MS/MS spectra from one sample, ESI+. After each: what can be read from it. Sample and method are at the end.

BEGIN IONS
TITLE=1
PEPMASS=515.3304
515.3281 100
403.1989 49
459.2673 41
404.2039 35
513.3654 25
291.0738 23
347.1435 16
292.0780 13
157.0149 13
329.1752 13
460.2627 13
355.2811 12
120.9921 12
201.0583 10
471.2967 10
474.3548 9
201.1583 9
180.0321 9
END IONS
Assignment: Ion formula probably C31H48O4P+. This scan alone may not settle the call. tR 8.1 min.

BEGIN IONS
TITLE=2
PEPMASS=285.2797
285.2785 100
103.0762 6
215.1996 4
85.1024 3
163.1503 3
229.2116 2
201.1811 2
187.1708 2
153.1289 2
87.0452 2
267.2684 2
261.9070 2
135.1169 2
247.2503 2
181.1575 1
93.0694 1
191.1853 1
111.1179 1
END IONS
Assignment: The ion is C18H37O2+. tR 8.1 min.

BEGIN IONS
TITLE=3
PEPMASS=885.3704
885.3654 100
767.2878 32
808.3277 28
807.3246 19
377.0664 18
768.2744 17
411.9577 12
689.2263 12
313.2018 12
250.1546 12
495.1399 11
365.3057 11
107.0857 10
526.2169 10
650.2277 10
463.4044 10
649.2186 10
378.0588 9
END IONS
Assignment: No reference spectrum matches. No formula scored well. Neutral losses: C6H6 to 807.3246. Small ions: 107.0857 C8H11+. tR 8.1 min.

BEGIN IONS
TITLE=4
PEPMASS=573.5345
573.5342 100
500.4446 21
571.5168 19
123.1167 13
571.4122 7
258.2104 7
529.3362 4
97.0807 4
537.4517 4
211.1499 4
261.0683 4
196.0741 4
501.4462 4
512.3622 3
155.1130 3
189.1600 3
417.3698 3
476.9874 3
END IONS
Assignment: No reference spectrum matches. Formula candidates: C37H69N2O2+, score 0.28. Small ions: 123.1167 C9H15+. tR 8.1 min.

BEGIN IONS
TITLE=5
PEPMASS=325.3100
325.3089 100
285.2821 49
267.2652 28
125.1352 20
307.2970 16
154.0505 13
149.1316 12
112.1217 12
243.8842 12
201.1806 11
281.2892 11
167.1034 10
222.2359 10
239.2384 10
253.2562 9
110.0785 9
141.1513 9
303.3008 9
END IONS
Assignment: Ion formula probably C21H41O2+. Some main peaks are unassigned, so the spectrum may be mixed. tR 8.2 min.

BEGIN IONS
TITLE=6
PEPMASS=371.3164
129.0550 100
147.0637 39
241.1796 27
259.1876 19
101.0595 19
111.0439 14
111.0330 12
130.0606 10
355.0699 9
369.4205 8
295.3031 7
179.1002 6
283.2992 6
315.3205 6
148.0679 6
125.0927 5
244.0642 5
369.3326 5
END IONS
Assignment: The ion is C22H43O4+. This scan alone may not settle the call. tR 8.2 min.
Peaks:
- 101.0595 C5H9O2+
- 111.0439 C6H7O2+
- 129.0550 C6H9O3+
- 241.1796 C14H25O3+
- 283.2992 C19H39O+

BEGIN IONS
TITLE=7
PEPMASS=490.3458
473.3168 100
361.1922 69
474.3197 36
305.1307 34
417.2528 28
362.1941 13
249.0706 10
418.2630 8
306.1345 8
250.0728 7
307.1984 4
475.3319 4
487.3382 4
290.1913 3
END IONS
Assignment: Ion formula probably C31H44N3O2+. This scan alone may not settle the call. tR 8.2 min.
Peaks:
- 361.1922 C23H25N2O2+
- 417.2528 C27H33N2O2+
- 473.3168 C31H41N2O2+

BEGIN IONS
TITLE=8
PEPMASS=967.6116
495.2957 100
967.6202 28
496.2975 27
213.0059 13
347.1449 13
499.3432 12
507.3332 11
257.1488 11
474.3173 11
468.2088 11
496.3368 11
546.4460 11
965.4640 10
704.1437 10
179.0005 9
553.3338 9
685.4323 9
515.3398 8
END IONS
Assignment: Ion C58H90NaO6P2+, likely [2M+Na]+ of C29H45O3P; structure open. Another ion of the same compound would help confirm this. tR 8.2 min.
Peaks:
- 179.0005 C3H10NaO3P2+
- 967.6202 C58H90NaO6P2+ (precursor)

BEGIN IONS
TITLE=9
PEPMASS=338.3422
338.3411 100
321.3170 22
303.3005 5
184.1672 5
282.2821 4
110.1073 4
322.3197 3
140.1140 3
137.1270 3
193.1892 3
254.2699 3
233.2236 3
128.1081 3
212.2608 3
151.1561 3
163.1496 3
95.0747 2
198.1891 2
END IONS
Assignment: The ion is C22H44NO+. tR 8.3 min.

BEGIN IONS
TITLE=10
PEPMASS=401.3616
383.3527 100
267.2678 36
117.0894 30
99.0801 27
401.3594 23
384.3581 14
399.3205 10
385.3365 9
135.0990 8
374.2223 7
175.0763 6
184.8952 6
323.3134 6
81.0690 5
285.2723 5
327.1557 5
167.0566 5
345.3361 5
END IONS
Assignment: Ion C24H49O4+, likely [M+H]+ of C24H48O4; structure open. tR 8.3 min.
Peaks:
- 81.0690 C6H9+
- 99.0801 C6H11O+
- 267.2678 C18H35O+
- 345.3361 C21H45O3+
- 383.3527 C24H47O3+
- 401.3594 C24H49O4+ (precursor)
Possible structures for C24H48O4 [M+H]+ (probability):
- 1,2-dihydroxyhexyl octadecanoate, CCCCCCCCCCCCCCCCCC(=O)OC(O)C(O)CCCC, p=0.10
- (2-hydroxy-3-propoxypropyl) octadecanoate, CCCCCCCCCCCCCCCCCC(=O)OCC(O)COCCC, p=0.08
- [(2S,3R)-2,3-dihydroxyhexyl] octadecanoate, CCCCCCCCCCCCCCCCCC(=O)OCC(O)C(O)CCC, p=0.07
- not listed, p=0.75

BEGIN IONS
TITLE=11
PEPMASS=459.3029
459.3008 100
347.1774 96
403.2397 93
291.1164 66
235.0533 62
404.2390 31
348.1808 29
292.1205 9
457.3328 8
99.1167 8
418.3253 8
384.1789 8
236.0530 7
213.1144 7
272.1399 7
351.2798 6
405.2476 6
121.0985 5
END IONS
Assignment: Ion formula probably C30H39N2O2+. Possibly formed in the source. tR 8.3 min.
Peaks:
- 99.1167 C7H15+
- 347.1774 C22H23N2O2+
- 351.2798 C24H35N2+
- 403.2397 C26H31N2O2+
- 459.3008 C30H39N2O2+ (precursor)

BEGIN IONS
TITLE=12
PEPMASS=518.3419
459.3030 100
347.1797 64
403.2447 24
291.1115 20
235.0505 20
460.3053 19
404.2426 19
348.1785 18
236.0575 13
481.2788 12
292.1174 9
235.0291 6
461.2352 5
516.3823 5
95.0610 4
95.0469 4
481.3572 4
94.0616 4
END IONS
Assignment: Ion formula probably C30H49NO4P+. tR 8.3 min.

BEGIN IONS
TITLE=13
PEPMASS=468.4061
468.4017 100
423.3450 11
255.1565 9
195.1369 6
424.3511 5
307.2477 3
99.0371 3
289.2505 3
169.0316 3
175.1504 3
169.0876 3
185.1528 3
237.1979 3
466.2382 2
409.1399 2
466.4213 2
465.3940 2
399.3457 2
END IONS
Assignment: Ion formula probably C28H54NO4+. This scan alone may not settle the call. tR 8.3 min.

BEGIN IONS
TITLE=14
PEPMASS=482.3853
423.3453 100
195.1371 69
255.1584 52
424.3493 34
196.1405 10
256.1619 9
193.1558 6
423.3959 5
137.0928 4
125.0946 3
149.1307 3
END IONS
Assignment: Ion formula probably C28H52NO5+. tR 8.4 min.
Peaks:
- 195.1371 C12H19O2+
- 255.1584 C14H23O4+
- 423.3453 C26H47O4+

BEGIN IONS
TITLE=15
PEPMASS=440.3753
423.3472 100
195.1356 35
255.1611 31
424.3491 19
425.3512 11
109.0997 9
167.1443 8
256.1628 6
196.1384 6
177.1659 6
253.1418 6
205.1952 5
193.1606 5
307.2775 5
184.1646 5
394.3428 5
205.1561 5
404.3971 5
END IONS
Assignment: Ion formula probably C26H50NO4+. This scan alone may not settle the call. tR 8.4 min.
Peaks:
- 205.1952 C15H25+
- 423.3472 C26H47O4+

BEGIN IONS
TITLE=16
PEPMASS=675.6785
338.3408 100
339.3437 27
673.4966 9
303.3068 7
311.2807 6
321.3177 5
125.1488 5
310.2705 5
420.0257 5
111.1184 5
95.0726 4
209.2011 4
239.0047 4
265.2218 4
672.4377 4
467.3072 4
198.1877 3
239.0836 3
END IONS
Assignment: Tentatively the lipid FA 22:1 amide (C22H43NO, [2M+H]+). Another ion of the same compound would help confirm this. tR 8.4 min.
Peaks:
- 338.3408 C22H44NO+

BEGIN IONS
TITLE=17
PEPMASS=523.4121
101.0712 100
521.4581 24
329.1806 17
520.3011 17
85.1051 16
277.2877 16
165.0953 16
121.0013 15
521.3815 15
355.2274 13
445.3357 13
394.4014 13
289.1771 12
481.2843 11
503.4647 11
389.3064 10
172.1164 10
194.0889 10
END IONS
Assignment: Ion formula probably C30H55N2O5+. Another ion of the same compound would help confirm this. tR 8.4 min.
Peaks:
- 101.0712 C4H9N2O+
- 277.2877 C20H37+
- 289.1771 C13H25N2O5+
- 389.3064 C25H41O3+
- 394.4014 C26H52NO+

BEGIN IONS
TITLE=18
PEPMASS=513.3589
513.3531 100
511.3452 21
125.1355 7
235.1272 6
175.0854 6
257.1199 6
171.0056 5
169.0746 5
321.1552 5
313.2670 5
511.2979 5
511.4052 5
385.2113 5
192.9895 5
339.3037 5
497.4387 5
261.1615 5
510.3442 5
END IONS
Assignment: Ion formula probably C32H49O5+. This scan alone may not settle the call. tR 8.4 min.

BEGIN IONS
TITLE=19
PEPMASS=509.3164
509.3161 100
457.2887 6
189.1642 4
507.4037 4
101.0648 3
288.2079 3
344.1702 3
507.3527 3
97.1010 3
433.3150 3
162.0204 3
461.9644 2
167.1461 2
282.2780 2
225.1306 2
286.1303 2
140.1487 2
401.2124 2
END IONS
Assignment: Ion formula probably C30H47NaO3P+. Another ion of the same compound would help confirm this. tR 8.4 min.

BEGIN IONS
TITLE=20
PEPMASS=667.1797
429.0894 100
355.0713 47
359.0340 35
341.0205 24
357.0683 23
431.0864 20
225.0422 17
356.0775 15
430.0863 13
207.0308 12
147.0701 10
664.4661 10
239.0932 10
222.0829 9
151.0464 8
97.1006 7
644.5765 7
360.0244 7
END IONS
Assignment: Reads as siloxane background ion. tR 8.4 min.

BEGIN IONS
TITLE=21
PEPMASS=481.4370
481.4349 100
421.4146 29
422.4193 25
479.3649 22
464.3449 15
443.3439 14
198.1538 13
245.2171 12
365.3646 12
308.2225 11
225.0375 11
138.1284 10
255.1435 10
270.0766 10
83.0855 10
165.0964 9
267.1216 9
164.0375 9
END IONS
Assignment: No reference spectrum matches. No formula scored well. Neutral losses: C2H4O2 to 421.4146. Small ions: 138.1284 C9H16N+, 83.0855 C6H11+. tR 8.5 min.

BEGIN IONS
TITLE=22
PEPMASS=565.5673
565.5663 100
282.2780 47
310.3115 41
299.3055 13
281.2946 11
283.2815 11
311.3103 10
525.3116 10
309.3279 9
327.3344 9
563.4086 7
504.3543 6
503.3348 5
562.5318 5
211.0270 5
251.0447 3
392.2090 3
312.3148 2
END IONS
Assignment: [M+H]+ of C36H72N2O2; probably N-[2-(hexadecanoylamino)ethyl]octadecanamide, CCCCCCCCCCCCCCCCCC(=O)NCCNC(=O)CCCCCCCCCCCCCCC or a near isomer. Likely class: Fatty Acyls. This scan alone may not settle the call. tR 8.5 min.
Peaks:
- 281.2946 C18H37N2+
- 282.2780 C18H36NO+
- 299.3055 C18H39N2O+
- 309.3279 C20H41N2+
- 310.3115 C20H40NO+
- 565.5663 C36H73N2O2+ (precursor)
Possible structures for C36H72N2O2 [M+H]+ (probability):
- N-[2-(hexadecanoylamino)ethyl]octadecanamide, CCCCCCCCCCCCCCCCCC(=O)NCCNC(=O)CCCCCCCCCCCCCCC, p=0.74
- not listed, p=0.26

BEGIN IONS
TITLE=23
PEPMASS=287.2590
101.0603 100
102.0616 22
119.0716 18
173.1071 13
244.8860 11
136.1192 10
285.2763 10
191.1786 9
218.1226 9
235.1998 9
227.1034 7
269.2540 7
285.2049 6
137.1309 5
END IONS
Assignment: Ion formula probably C17H35O3+. tR 8.5 min.
Peaks:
- 101.0603 C5H9O2+
- 191.1786 C14H23+

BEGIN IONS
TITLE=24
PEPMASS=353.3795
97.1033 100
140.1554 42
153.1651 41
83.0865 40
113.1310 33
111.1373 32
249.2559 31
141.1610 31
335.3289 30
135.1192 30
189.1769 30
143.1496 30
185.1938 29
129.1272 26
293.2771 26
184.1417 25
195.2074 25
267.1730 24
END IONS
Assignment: Ion formula probably C24H49O+. This scan alone may not settle the call. Some main peaks are unassigned, so the spectrum may be mixed. tR 8.5 min.

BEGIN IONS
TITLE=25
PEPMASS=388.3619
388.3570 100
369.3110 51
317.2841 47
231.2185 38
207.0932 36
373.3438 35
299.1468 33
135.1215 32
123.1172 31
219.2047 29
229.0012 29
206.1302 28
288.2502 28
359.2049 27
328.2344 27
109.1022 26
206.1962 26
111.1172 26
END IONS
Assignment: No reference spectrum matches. No formula scored well. Small ions: 123.1172 C9H15+, 111.1172 C8H15+, 109.1022 C8H13+. tR 8.5 min.

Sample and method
Organism: Homo sapiens
Instrument: maXis
Method: C18 reverse phase, ESI positive, maXis
Extract: methanol-water (4:1)
Material: saliva
Clinical group: healthy, caries free
Dentition stage: Primary
Project: Children Saliva
Tags: Saliva Childhood Caries Health
